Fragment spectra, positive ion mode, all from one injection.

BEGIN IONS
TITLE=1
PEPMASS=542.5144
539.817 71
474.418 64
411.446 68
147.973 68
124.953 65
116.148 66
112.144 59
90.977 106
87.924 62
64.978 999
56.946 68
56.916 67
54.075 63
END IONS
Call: Likely inorganic or metal-containing ion. Retention time: 7.5 min.

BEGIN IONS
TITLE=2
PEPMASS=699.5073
641.801 78
558.488 999 C36H64NO3+
540.477 281 C36H62NO2+
431.488 85
346.274 880 C22H36NO2+
328.263 785 C22H34NO+
326.305 384 C20H40NO2+
308.294 149 C20H38NO+
304.263 241 C20H34NO+
286.253 413 C20H32N+
266.284 128 C18H36N+
254.247 79 C16H32NO+
229.756 72
131.086 445 C10H11+
117.070 288 C9H9+
109.101 143 C8H13+
105.070 122 C8H9+
97.101 125 C7H13+
95.085 430 C7H11+
91.054 797 C7H7+
84.044 477 C4H6NO+
83.085 81 C6H11+
81.070 448 C6H9+
69.070 414 C5H9+
67.054 404 C5H7+
64.978 261
60.045 488 C2H6NO+
56.050 104 C3H6N+
END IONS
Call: Ion formula probably C38H72N2O7P+. Retention time: 7.4 min.

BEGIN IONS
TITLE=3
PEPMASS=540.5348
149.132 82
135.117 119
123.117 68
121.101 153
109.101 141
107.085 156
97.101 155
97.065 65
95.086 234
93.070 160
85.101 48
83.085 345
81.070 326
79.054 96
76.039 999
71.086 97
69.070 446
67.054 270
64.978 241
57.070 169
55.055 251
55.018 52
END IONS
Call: Ranked ion formulas (unconfirmed): C34H70NO3+ (89% of fragment height). Top candidate: [M+H]+ of C34H69NO3. Under C34H70NO3+: main product ions: 149.132 C11H17+, 135.117 C10H15+, 123.117 C9H15+, 121.101 C9H13+, 109.101 C8H13+, 107.085 C8H11+, 97.101 C7H13+, 97.065 C6H9O+, 95.086 C7H11+, 93.070 C7H9+, 85.101 C6H13+, 83.085 C6H11+, 81.070 C6H9+, 79.054 C6H7+, 76.039 C2H6NO2+, 71.086 C5H11+, 69.070 C5H9+, 67.054 C5H7+, 57.070 C4H9+, 55.055 C4H7+, 55.018 C3H3O+. Retention time: 8.1 min.

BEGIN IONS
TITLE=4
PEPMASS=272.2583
210.070 62
185.932 66
170.037 57
162.936 52
136.927 49
132.870 51
107.085 76 C8H11+
105.070 131 C8H9+
100.076 999 C5H10NO+
95.085 137 C7H11+
95.049 57 C6H7O+
93.070 142 C7H9+
91.054 237 C7H7+
81.070 380 C6H9+
79.054 403 C6H7+
70.065 321 C4H8N+
69.070 284 C5H9+
67.054 639 C5H7+
60.045 85 C2H6NO+
58.065 332 C3H8N+
57.070 357 C4H9+
56.050 250 C3H6N+
55.055 792 C4H7+
55.018 75 C3H3O+
53.039 108 C4H5+
53.003 141 C3HO+
END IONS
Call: Likely formula C16H33NO2 ([M+H]+, ion C16H34NO2+). Retention time: 3.9 min.

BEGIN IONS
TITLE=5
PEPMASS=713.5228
641.796 39
615.546 34
598.974 34
572.503 788 C37H66NO3+
554.493 459 C37H64NO2+
536.481 59 C37H62NO+
346.274 999 C22H36NO2+
328.263 826 C22H34NO+
304.263 171 C20H34NO+
286.253 368 C20H32N+
145.101 33
131.086 284 C10H11+
117.070 254 C9H9+
109.101 152 C8H13+
105.070 67 C8H9+
97.101 116 C7H13+
95.086 296 C7H11+
91.054 498 C7H7+
90.977 68
84.044 291 C4H6NO+
83.085 198 C6H11+
81.070 387 C6H9+
70.065 45 C4H8N+
69.070 40 C5H9+
67.054 242 C5H7+
64.978 57
60.045 308 C2H6NO+
56.050 61 C3H6N+
END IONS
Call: Ion formula probably C39H74N2O7P+. Retention time: 7.6 min.

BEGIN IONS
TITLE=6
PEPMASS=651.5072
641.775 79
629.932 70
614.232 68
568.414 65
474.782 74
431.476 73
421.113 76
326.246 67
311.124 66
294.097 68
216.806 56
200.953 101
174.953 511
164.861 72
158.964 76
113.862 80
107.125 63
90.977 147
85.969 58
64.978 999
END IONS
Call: Likely inorganic or metal-containing ion. Retention time: 7.0 min.

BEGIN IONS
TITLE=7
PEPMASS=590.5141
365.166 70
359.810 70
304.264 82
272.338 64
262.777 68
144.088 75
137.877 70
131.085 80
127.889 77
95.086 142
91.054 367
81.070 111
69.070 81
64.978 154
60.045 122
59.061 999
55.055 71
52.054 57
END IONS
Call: Fragments with one fitting formula: 131.085 C10H11+, 95.086 C7H11+, 91.054 C7H7+, 81.070 C6H9+, 69.070 C5H9+, 60.045 C2H6NO+, 59.061 C2H7N2+, 55.055 C4H7+. Commonly read as 91.054 (benzyl or tropylium), though other structures fit. Retention time: 7.8 min.

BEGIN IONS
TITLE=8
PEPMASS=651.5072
510.488 403 C32H64NO3+
492.477 427 C32H62NO2+
474.467 90 C32H60NO+
298.274 657 C18H36NO2+
280.263 577 C18H34NO+
256.263 225 C16H34NO+
254.248 98 C16H32NO+
238.253 459 C16H32N+
226.253 54 C15H32N+
174.953 44
123.117 204 C9H15+
111.117 89 C8H15+
109.101 473 C8H13+
97.101 385 C7H13+
95.086 994 C7H11+
85.101 78 C6H13+
84.044 448 C4H6NO+
83.085 581 C6H11+
81.070 999 C6H9+
71.086 185 C5H11+
70.065 72 C4H8N+
69.070 497 C5H9+
67.054 654 C5H7+
64.978 64
60.045 612 C2H6NO+
57.070 291 C4H9+
56.050 135 C3H6N+
55.055 253 C4H7+
END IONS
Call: Likely formula C34H71N2O7P ([M+H]+, ion C34H72N2O7P+). Class: Organic phosphoric acids and derivatives. Retention time: 7.7 min.

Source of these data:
Study organism: Bacteroidetes
MS platform: Q Exactive
Preparation in this study: Q Exactive LC-MS/MS of sphingolipid standards and a Bacteroides extract at stepped collision energies of 10 to 50.
Method: MS/MS collision energy 50
Genotype: wild type
Study: Analysis of sphingolipids produced by commensal Bacteroides
